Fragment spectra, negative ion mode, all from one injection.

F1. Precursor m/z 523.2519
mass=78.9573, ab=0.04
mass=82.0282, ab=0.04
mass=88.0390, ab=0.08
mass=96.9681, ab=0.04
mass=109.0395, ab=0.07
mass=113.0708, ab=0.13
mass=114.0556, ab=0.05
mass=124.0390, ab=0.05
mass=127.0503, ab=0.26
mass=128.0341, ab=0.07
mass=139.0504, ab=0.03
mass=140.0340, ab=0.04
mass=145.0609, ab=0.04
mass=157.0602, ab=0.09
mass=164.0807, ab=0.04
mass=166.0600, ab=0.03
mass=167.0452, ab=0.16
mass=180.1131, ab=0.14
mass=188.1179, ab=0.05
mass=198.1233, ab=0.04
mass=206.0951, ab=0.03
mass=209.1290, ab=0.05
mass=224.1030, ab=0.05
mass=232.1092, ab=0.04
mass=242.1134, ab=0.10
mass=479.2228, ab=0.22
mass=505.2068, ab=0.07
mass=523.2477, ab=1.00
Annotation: Fragments with one fitting formula: 140.0340 C6H6NO3-, 128.0341 C5H6NO3-, 114.0556 C5H8NO2-, 113.0708 C5H9N2O-, 109.0395 C5H5N2O-, 88.0390 C3H6NO2-. No confident formula. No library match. Retention time: 218 s. Collision energy 40.

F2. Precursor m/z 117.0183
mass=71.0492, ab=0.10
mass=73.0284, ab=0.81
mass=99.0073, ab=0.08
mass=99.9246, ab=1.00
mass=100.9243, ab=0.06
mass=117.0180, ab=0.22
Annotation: [M-H]- of C4H6O4; best candidate, uncertain: Succinic acid, O=C(O)CCC(=O)O. The spectrum may be mixed. Retention time: 218 s. Collision energy 40.

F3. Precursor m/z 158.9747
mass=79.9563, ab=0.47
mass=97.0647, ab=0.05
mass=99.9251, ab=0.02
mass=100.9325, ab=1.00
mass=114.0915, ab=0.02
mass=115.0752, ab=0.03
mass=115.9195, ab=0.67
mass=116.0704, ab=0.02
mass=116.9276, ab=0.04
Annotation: Reads as inorganic or metal-containing ion. Retention time: 218 s. Collision energy 40.

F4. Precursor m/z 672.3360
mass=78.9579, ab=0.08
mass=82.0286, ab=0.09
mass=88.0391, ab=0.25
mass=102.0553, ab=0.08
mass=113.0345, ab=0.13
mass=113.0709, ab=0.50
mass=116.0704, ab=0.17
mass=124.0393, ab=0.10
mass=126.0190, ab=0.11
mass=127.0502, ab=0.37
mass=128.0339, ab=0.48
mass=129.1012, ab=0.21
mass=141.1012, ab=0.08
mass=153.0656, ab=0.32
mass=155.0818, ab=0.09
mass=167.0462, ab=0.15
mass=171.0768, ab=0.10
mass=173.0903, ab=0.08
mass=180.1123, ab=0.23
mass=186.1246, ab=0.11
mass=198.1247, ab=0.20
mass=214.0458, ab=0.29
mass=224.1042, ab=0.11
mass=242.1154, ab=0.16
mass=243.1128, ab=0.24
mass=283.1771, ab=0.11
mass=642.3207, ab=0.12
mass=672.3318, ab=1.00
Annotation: Neutral losses: CH2O to 642.3207. Fragments with one fitting formula: 128.0339 C5H6NO3-, 126.0190 C5H4NO3-, 116.0704 C5H10NO2-, 113.0709 C5H9N2O-, 102.0553 C4H8NO2-, 88.0391 C3H6NO2-. No confident formula. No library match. Retention time: 218 s. Collision energy 40.

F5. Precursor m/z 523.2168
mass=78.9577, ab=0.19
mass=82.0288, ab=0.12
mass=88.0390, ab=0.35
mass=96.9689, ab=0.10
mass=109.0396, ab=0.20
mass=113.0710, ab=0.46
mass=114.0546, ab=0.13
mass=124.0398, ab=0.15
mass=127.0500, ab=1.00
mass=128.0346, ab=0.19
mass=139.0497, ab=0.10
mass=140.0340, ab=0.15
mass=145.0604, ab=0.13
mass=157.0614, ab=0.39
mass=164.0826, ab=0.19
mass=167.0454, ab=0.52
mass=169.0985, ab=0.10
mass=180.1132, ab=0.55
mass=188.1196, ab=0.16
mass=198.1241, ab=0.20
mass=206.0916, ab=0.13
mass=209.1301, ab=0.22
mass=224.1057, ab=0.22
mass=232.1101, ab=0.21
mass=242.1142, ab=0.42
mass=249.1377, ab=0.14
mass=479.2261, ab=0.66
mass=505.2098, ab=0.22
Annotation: Neutral losses: CO2 to 479.2261. Fragments with one fitting formula: 140.0340 C6H6NO3-, 128.0346 C5H6NO3-, 113.0710 C5H9N2O-, 88.0390 C3H6NO2-. Formula candidates: C27H31N4O7- (92% of fragment height). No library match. The spectrum may be mixed. Retention time: 219 s. Collision energy 40.

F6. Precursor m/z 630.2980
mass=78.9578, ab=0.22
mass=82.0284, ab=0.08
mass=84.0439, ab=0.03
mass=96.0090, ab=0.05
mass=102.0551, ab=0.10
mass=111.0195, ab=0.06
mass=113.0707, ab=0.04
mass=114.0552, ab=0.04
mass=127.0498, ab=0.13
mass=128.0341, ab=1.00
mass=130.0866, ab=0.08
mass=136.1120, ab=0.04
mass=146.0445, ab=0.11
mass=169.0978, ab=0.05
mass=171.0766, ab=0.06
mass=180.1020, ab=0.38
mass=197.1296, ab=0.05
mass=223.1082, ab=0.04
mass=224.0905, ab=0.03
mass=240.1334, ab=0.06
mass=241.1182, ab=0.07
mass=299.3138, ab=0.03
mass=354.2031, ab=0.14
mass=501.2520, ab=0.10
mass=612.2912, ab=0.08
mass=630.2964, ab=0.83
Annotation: Neutral losses: C5H7NO3 to 501.2520. Fragments with one fitting formula: 128.0341 C5H6NO3-, 102.0551 C4H8NO2-. No confident formula. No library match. Retention time: 218 s. Collision energy 40.

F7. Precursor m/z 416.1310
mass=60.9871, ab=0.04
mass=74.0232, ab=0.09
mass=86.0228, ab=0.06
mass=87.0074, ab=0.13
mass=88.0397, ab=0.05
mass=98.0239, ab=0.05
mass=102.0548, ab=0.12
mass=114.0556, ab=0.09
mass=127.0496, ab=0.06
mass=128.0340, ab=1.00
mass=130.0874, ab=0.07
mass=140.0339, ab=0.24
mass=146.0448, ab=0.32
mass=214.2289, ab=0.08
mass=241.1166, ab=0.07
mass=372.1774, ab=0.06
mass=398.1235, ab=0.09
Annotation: C16H22N3O10-; most likely C16H23N3O10 as [M-H]-. No structure assigned. Retention time: 218 s. Collision energy 40.
Assigned peaks: m/z 74.0232 C2H4NO2-; m/z 86.0228 C3H4NO2-; m/z 87.0074 C3H3O3-; m/z 88.0397 C3H6NO2-; m/z 98.0239 C4H4NO2-; m/z 102.0548 C4H8NO2-; m/z 114.0556 C5H8NO2-; m/z 127.0496 C5H7N2O2-; m/z 128.0340 C5H6NO3-; m/z 130.0874 C6H12NO2-; m/z 140.0339 C6H6NO3-; m/z 146.0448 C5H8NO4-; m/z 241.1166 C11H17N2O4-

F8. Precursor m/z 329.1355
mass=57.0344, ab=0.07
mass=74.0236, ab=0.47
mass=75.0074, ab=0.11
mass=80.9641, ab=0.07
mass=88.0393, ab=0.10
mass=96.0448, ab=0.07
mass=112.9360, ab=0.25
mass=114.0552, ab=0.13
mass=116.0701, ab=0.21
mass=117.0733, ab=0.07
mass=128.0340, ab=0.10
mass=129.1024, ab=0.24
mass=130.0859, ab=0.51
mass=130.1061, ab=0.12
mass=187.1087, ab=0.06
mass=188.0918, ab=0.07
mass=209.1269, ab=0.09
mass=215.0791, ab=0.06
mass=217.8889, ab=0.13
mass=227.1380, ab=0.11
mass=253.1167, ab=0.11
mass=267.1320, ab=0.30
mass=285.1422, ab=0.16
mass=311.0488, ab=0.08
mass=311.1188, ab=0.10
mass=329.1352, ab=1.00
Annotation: Tentative composition C14H21N2O7-. This scan alone may not settle the call. Retention time: 219 s. Collision energy 40.
Assigned peaks: m/z 57.0344 C3H5O-; m/z 74.0236 C2H4NO2-; m/z 75.0074 C2H3O3-; m/z 88.0393 C3H6NO2-; m/z 96.0448 C5H6NO-; m/z 114.0552 C5H8NO2-; m/z 116.0701 C5H10NO2-; m/z 128.0340 C5H6NO3-; m/z 129.1024 C6H13N2O-; m/z 130.0859 C6H12NO2-; m/z 187.1087 C8H15N2O3-; m/z 188.0918 C8H14NO4-; m/z 209.1269 C11H17N2O2-; m/z 215.0791 C12H11N2O2-; m/z 227.1380 C11H19N2O3-; m/z 253.1167 C12H17N2O4-; m/z 267.1320 C13H19N2O4-; m/z 285.1422 C13H21N2O5-; m/z 329.1352 C14H21N2O7- precursor

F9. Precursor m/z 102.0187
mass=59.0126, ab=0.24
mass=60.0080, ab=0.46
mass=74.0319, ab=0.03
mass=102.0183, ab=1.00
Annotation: Tentative composition C3H4NO3-. Retention time: 218 s. Collision energy 40.
Assigned peaks: m/z 59.0126 C2H3O2-; m/z 60.0080 CH2NO2-; m/z 102.0183 C3H4NO3- precursor

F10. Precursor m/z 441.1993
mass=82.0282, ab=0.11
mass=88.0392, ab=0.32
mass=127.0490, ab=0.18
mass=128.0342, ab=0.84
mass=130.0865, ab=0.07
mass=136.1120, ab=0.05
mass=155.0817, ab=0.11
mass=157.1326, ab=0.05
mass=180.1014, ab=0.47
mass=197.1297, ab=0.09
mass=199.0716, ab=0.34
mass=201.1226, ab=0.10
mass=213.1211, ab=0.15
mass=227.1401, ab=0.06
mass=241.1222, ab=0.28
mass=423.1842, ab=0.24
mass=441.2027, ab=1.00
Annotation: Neutral losses: H2O to 423.1842. Fragments with one fitting formula: 136.1120 C9H14N-, 128.0342 C5H6NO3-, 88.0392 C3H6NO2-. Formula candidates: C19H29N4O8- (96% of fragment height). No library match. Retention time: 219 s. Collision energy 40.

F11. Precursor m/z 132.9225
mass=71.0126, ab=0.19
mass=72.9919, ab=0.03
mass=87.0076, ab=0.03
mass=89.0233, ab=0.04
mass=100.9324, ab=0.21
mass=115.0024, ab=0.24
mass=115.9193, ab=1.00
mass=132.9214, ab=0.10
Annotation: No confident formula. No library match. Retention time: 218 s. Collision energy 40.

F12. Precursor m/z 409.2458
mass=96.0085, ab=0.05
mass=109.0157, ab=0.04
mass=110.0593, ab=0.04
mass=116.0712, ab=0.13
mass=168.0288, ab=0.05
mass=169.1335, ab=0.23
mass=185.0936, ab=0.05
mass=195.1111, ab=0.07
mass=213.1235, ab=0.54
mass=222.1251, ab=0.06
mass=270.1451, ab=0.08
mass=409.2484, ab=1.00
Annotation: Fragments with one fitting formula: 116.0712 C5H10NO2-, 96.0085 C4H2NO2-. Formula candidates: C20H33N4O5- (100% of fragment height). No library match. Retention time: 220 s. Collision energy 40.

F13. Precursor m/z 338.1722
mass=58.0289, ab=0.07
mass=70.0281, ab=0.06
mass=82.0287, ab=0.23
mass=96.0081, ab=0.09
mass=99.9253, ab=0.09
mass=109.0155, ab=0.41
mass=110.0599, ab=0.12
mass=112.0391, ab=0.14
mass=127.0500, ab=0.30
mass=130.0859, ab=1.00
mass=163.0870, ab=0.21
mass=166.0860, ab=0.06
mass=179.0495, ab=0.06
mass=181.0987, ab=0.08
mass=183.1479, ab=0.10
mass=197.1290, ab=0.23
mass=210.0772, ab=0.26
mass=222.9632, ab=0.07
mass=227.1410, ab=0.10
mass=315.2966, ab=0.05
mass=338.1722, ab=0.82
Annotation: Formula candidates: C16H24N3O5- (86% of fragment height). The first would be C16H25N3O5 as [M-H]-. Assuming C16H24N3O5-: assigned ions: 197.1290 C10H17N2O2-, 183.1479 C10H19N2O-, 179.0495 C13H7O-, 166.0860 C9H12NO2-, 163.0870 C9H11N2O-, 130.0859 C6H12NO2-, 127.0500 C5H7N2O2-, 112.0391 C5H6NO2-, 110.0599 C6H8NO-, 96.0081 C4H2NO2-, 82.0287 C4H4NO-, 70.0281 C3H4NO-, 58.0289 C2H4NO-. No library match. Retention time: 218 s. Collision energy 40.

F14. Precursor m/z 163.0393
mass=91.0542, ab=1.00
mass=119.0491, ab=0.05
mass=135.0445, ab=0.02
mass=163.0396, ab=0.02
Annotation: [M-H]- of C9H8O3, probably Phenylpyruvic acid, O=C(O)C(=O)Cc1ccccc1. Retention time: 219 s. Collision energy 40.
Assigned peaks: m/z 91.0542 C7H7- (piece *Cc1ccccc1); m/z 119.0491 C8H7O-; m/z 163.0396 C9H7O3- precursor
Candidates for C9H8O3 [M-H]-, with the chance of each: Phenylpyruvic acid, O=C(O)C(=O)Cc1ccccc1 73%; not listed 27%

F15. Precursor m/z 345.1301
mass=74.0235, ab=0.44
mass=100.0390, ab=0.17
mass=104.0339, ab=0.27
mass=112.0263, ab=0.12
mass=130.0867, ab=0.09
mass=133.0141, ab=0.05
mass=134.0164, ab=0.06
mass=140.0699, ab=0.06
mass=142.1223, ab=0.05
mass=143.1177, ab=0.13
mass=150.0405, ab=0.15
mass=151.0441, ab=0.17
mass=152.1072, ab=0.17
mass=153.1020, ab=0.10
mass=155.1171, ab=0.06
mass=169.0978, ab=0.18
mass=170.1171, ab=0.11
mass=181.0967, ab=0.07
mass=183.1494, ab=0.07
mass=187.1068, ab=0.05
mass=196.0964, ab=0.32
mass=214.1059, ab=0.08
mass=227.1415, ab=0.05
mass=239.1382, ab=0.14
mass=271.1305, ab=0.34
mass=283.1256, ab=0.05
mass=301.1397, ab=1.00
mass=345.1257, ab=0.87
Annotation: Neutral losses: CO2 to 301.1397, C6H8O6 to 169.0978. Fragments with one fitting formula: 104.0339 C3H6NO3-, 74.0235 C2H4NO2-. No confident formula. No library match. Retention time: 218 s. Collision energy 40.

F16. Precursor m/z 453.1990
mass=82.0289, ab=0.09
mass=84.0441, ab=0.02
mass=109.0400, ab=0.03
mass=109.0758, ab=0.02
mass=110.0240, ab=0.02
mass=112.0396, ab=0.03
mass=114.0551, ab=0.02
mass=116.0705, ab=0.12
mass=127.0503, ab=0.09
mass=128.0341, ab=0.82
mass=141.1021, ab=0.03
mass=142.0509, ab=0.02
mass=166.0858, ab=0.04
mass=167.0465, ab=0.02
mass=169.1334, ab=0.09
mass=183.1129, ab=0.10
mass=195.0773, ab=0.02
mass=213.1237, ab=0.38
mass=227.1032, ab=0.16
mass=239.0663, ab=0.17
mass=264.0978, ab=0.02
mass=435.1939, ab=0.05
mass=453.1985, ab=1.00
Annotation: Probably not a sample metabolite as such: magnesium adduct ion, MgC18H36NO8Cl-. Retention time: 219 s. Collision energy 40.

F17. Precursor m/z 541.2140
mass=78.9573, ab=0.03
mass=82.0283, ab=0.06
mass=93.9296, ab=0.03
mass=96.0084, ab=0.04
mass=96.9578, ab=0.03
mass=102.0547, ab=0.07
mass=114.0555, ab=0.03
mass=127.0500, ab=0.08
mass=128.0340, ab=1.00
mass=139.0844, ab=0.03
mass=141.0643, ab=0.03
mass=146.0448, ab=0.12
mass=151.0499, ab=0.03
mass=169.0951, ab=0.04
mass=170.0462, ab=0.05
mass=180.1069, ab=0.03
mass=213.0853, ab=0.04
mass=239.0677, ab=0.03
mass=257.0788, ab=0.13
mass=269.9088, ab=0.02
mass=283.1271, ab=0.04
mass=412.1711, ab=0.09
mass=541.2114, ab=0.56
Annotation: Fragments with one fitting formula: 128.0340 C5H6NO3-, 102.0547 C4H8NO2-. No confident formula. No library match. Retention time: 218 s. Collision energy 40.

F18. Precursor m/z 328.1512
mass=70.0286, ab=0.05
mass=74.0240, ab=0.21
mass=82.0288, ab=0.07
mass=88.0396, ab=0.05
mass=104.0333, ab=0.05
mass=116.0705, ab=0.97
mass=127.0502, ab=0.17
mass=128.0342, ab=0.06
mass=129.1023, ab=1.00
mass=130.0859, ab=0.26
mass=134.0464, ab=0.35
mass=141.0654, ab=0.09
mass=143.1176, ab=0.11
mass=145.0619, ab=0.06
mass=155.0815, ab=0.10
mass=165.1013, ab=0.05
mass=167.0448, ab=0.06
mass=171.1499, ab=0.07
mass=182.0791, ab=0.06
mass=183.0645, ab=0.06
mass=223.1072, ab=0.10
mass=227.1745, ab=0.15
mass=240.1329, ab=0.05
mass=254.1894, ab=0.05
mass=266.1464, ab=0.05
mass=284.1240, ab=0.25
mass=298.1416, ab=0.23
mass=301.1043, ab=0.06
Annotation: Fragments with one fitting formula: 171.1499 C9H19N2O-, 128.0342 C5H6NO3-, 116.0705 C5H10NO2-, 104.0333 C3H6NO3-, 88.0396 C3H6NO2-, 82.0288 C4H4NO-, 74.0240 C2H4NO2-. Formula candidates: C14H22N3O6- (87% of fragment height). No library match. The spectrum may be mixed. Retention time: 220 s. Collision energy 40.

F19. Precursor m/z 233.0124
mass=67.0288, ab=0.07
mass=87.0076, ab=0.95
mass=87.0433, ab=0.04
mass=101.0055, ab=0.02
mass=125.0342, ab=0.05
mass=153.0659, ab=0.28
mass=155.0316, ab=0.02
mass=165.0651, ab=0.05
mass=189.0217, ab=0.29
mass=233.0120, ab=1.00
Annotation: [M+HCOO]- of C7H8O4S; best candidate, uncertain: p-Cresol sulfate, Cc1ccc(OS(=O)(=O)O)cc1. This ion alone may not settle the call. Retention time: 219 s. Collision energy 40.
Assigned peaks: m/z 87.0076 C3H3O3-; m/z 87.0433 C4H7O2-; m/z 189.0217 C7H9O4S-; m/z 233.0120 C8H9O6S- precursor
